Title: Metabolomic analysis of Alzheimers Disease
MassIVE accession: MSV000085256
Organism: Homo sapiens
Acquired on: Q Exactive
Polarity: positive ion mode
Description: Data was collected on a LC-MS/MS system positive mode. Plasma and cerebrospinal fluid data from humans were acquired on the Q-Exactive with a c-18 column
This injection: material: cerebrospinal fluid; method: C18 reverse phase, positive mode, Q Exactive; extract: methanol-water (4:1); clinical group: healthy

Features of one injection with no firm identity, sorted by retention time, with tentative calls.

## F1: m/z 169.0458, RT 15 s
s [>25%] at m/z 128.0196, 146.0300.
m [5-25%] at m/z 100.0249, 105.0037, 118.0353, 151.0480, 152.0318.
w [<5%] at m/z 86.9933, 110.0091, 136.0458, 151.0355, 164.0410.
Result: Reads as magnesium adduct ion (MgC5H9N2O3+).

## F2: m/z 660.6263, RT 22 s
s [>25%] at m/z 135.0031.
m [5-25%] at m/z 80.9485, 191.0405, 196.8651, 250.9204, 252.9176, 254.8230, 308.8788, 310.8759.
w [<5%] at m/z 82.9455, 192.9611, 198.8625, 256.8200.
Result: Likely inorganic or metal-containing ion.

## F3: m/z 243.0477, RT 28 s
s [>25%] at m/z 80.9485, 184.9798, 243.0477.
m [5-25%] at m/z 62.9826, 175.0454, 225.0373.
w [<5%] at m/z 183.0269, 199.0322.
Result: Composition C8H12NaO7+; not identified further. Another ion of the same compound would help confirm this. Much of the strong signal is not assigned to this ion.

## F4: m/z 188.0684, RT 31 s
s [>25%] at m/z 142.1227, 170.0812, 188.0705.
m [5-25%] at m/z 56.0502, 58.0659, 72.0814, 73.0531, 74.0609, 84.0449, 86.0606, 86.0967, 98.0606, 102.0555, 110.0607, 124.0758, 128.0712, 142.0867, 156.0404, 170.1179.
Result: By mass alone: 124.0758 C7H10NO+, 110.0607 C6H8NO+, 102.0555 C4H8NO2+, 98.0606 C5H8NO+, 86.0606 C4H8NO+, 84.0449 C4H6NO+, 74.0609 C3H8NO+, 56.0502 C3H6N+.

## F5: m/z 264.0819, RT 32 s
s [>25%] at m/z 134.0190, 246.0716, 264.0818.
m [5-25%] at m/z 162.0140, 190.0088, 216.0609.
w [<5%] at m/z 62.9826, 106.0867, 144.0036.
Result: Ranked ion formulas (unconfirmed): C10H19NO3PS+ 0.08. Losses from the precursor: H2O to 246.0716.

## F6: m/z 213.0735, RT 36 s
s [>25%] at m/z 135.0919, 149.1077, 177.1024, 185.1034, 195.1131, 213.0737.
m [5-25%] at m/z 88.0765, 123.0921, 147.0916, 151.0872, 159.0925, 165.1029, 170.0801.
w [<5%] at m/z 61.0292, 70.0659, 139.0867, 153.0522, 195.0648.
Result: By mass alone: 70.0659 C4H8N+.

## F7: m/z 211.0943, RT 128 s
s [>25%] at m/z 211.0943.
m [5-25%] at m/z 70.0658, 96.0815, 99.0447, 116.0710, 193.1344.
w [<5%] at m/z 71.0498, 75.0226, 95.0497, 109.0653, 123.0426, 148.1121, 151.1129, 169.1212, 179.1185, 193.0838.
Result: Losses from the precursor: H2O to 193.0838. By mass alone: 116.0710 C5H10NO2+, 99.0447 C5H7O2+, 71.0498 C4H7O+, 70.0658 C4H8N+.

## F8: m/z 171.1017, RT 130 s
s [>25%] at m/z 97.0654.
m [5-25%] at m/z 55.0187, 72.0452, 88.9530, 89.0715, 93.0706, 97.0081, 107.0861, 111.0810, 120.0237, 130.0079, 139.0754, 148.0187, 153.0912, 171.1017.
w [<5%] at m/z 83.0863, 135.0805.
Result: C9H15O3+; most likely C9H14O3 as [M+H]+. No structure assigned.
Fragment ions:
  m/z 55.0187 C3H3O+
  m/z 93.0706 C7H9+ (C2H6O3 lost)
  m/z 97.0654 C6H9O+ (C3H6O2 lost)
  m/z 107.0861 C8H11+ (CH2O2 + H2O lost)
  m/z 111.0810 C7H11O+ (C2H4O2 lost)
  m/z 135.0805 C9H11O+ (2 H2O lost)
  m/z 139.0754 C8H11O2+ (CH4O lost)
  m/z 153.0912 C9H13O2+ (H2O lost)
  m/z 171.1017 C9H15O3+ precursor
